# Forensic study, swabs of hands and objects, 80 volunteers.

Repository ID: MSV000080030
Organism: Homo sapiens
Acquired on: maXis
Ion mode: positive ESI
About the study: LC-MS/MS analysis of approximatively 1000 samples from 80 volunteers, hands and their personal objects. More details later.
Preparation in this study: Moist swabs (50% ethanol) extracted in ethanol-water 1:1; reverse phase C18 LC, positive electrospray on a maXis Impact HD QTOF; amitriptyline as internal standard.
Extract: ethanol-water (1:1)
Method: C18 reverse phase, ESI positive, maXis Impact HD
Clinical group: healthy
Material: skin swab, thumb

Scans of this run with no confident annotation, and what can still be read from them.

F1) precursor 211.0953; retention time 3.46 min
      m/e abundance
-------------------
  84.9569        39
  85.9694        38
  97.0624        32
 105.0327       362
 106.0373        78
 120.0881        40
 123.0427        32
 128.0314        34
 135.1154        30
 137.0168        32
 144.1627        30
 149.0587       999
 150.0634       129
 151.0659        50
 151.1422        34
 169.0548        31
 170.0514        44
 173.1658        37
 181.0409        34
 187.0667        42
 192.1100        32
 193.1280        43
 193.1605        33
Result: C11H15O4+; most likely C11H14O4 as [M+H]+. No structure assigned. This scan alone may not settle the call. Confidence 0.78.
Structure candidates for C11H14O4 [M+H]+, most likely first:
0.36 2-(2-Hydroxyethoxy)ethyl benzoate, O=C(OCCOCCO)c1ccccc1
0.64 none of these
Peaks:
m/z 105.0327 C7H5O+ loss of C4H10O3
m/z 149.0587 C9H9O2+ loss of C2H6O2

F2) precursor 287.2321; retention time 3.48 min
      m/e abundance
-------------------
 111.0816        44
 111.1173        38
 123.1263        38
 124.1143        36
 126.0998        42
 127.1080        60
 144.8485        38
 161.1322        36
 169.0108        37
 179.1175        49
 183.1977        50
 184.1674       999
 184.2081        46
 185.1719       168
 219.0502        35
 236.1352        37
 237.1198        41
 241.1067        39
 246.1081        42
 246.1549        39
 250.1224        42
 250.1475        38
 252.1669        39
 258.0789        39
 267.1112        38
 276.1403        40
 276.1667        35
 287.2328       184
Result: Ion formula probably C15H31N2O3+. This scan alone may not settle the call. Much of the strong signal is not assigned to this ion.

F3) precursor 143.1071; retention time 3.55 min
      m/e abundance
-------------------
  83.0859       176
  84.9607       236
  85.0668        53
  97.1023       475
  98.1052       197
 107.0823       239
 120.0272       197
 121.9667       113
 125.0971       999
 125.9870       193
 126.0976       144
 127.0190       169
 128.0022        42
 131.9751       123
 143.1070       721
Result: Ion formula probably C8H15O2+. This scan alone may not settle the call.

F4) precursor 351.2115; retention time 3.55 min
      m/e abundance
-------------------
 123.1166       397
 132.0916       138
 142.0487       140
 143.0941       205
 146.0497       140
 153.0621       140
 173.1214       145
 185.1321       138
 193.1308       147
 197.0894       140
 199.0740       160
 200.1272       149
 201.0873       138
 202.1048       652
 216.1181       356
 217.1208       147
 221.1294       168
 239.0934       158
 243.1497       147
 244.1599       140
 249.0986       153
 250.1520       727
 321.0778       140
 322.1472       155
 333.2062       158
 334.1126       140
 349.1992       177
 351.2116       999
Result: Fragments with one fitting formula: 123.1166 C9H15+.

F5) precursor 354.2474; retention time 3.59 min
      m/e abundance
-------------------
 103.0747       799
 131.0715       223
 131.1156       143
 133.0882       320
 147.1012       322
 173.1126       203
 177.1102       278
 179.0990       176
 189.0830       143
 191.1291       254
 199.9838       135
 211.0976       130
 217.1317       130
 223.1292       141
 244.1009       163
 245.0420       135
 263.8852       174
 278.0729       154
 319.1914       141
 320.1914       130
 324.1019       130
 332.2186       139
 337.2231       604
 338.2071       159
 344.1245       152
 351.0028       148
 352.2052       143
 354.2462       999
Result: Ion formula probably C16H36NO7+. This spectrum alone may not be enough to confirm it.

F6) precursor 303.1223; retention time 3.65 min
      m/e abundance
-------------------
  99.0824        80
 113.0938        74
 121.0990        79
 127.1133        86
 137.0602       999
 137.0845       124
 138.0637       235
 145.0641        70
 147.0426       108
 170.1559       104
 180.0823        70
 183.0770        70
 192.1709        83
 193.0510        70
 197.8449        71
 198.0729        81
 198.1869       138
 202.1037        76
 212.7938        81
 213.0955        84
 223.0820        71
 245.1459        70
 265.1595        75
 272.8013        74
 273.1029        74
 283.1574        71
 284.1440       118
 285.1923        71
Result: Ion formula probably C17H19O5+. Confidence 0.82.
Peaks:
m/z 137.0602 C8H9O2+ loss of C9H10O3
m/z 145.0641 C10H9O+ loss of C7H10O4
m/z 147.0426 C9H7O2+ loss of C8H12O3

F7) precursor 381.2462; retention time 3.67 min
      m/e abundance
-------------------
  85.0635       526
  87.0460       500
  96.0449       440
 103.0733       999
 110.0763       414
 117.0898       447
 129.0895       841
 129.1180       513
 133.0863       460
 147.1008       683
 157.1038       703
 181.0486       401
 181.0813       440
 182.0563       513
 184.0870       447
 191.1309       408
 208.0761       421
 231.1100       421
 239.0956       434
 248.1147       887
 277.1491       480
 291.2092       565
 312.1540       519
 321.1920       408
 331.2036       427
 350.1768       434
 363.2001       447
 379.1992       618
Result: Ion formula probably C18H37O8+. Much of the strong signal is not assigned to this ion.

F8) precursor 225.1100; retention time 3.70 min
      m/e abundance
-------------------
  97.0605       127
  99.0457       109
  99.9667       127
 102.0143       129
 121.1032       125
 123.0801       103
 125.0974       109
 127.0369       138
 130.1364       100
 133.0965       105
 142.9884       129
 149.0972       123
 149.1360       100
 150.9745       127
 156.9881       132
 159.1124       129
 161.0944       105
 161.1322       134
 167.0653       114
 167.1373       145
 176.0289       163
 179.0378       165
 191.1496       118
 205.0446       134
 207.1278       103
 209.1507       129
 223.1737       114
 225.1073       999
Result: The ion is C10H18NaO4+. Another ion of the same compound would help confirm this. Much of the strong signal is not assigned to this ion.

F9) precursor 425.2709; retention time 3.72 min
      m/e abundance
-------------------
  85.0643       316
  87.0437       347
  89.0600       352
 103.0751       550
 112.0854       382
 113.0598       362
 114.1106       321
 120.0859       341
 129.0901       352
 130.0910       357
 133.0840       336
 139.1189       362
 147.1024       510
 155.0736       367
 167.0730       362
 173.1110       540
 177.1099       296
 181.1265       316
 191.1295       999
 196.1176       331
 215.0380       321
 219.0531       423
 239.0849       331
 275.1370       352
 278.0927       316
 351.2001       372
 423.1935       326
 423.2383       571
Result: The ion is C20H41O9+. This scan alone may not settle the call.

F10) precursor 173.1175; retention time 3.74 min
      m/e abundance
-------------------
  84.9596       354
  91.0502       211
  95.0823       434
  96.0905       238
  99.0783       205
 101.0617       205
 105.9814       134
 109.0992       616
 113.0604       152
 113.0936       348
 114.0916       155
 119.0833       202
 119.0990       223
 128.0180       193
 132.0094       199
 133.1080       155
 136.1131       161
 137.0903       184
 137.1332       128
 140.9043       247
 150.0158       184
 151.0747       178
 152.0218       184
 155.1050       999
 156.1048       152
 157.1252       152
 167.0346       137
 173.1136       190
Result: Ion formula probably C9H17O3+. Much of the strong signal is not assigned to this ion.

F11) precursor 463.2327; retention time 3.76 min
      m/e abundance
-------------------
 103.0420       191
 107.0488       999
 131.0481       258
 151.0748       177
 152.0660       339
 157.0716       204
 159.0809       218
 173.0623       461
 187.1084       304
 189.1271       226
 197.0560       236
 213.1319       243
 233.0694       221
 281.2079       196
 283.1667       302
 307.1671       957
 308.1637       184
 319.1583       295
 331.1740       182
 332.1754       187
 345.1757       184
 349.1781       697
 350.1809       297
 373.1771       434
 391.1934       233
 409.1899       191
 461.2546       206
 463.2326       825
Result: Ion formula probably C25H35O8+. This scan alone may not settle the call. Much of the strong signal is not assigned to this ion.

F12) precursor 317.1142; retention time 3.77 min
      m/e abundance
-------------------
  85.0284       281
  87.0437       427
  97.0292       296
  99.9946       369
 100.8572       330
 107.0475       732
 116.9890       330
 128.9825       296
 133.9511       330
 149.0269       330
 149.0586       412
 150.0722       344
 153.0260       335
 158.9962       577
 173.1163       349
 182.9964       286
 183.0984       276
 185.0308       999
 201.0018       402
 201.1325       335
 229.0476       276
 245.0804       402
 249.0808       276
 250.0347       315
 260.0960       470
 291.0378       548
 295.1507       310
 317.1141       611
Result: Fragments with one fitting formula: 97.0292 C5H5O2+, 87.0437 C4H7O2+, 85.0284 C4H5O2+.

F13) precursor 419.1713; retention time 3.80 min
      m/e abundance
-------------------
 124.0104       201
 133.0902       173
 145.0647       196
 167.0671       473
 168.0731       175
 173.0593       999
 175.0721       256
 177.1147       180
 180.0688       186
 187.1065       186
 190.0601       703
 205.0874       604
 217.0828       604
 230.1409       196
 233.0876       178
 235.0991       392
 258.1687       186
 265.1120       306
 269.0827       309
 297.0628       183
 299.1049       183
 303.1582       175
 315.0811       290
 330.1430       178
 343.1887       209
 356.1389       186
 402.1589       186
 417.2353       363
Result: The ion is C22H27O8+. This scan alone may not settle the call. Much of the strong signal is not assigned to this ion.

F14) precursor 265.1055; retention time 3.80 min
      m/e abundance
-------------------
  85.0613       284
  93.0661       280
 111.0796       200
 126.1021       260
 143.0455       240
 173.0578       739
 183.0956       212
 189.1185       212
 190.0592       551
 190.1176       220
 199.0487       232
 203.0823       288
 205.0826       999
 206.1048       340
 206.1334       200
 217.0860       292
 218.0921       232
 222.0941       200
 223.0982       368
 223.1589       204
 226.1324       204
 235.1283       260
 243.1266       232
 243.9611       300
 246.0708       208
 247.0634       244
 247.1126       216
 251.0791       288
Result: The ion is C14H17O5+. This scan alone may not settle the call. Much of the strong signal is not assigned to this ion.

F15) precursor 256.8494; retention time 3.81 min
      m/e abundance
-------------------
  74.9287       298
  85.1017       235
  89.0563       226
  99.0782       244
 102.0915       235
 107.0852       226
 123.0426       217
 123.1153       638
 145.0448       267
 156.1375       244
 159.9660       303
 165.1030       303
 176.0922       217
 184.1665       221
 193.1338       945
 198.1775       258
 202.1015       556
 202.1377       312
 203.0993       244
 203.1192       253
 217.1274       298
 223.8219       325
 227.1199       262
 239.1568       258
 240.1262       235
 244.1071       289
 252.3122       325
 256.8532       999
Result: Unassigned.

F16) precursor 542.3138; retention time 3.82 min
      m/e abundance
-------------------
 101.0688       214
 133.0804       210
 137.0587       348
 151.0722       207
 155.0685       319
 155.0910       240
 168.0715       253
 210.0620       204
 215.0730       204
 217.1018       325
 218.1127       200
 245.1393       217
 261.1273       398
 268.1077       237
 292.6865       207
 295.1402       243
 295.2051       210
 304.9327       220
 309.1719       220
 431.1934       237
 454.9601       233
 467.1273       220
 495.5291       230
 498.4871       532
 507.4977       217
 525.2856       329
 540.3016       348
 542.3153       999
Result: Ion formula probably C24H48NO12+. This scan alone may not settle the call. Much of the strong signal is not assigned to this ion.

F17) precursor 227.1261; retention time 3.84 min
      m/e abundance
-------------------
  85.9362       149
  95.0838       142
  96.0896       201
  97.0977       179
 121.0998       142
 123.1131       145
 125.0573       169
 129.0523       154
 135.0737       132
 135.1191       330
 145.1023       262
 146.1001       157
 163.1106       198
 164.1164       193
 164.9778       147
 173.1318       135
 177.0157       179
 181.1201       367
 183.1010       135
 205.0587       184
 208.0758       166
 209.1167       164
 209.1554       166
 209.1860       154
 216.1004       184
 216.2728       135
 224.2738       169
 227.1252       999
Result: Ion formula probably C12H19O4+. Much of the strong signal is not assigned to this ion.

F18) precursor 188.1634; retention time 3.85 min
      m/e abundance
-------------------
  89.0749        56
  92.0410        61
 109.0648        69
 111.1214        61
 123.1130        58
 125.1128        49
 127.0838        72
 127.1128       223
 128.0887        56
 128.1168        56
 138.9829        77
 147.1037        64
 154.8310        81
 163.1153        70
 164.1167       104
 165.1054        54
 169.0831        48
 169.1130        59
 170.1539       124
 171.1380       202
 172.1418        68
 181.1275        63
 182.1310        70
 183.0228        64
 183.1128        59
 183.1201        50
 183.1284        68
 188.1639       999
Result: The ion is C10H22NO2+.

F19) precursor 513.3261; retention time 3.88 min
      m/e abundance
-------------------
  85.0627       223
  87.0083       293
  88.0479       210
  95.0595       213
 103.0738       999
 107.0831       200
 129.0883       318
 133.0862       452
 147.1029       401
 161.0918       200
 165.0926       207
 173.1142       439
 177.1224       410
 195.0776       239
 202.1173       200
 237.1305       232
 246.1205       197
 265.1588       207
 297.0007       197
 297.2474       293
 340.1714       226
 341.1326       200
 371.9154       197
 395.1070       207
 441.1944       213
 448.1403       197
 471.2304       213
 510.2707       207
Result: Ion formula probably C24H49O11+. This scan alone may not settle the call. Much of the strong signal is not assigned to this ion.
